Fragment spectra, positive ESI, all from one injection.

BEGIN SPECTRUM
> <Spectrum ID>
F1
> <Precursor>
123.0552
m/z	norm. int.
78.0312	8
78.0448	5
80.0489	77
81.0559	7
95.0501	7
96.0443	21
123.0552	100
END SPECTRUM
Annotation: Neutral losses: HCN to 96.0443, HNCO to 80.0489. [M+H]+ of C6H6N2O, probably Nicotinamide, NC(=O)c1cccnc1. (p = 0.89). RT 196 s.
Chance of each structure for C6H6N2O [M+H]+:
  Nicotinamide, NC(=O)c1cccnc1, p=0.89
  none of these, p=0.11

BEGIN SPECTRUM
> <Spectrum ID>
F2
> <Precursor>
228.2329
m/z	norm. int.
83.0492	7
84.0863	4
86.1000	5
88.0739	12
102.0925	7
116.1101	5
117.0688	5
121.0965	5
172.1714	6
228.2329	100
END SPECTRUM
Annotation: Neutral losses: C4H8 to 172.1714. Composition C14H30NO+; not identified further. A better scan would help confirm this. RT 192 s.

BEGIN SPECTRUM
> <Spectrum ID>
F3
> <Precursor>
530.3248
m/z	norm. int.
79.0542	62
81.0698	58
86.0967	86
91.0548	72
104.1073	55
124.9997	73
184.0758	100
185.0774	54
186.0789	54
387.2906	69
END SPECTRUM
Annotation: Ion formula probably C27H49NO7P+. (p = 0.77). RT 190 s.

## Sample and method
Organism: Mus musculus
Acquired on: maXis
Study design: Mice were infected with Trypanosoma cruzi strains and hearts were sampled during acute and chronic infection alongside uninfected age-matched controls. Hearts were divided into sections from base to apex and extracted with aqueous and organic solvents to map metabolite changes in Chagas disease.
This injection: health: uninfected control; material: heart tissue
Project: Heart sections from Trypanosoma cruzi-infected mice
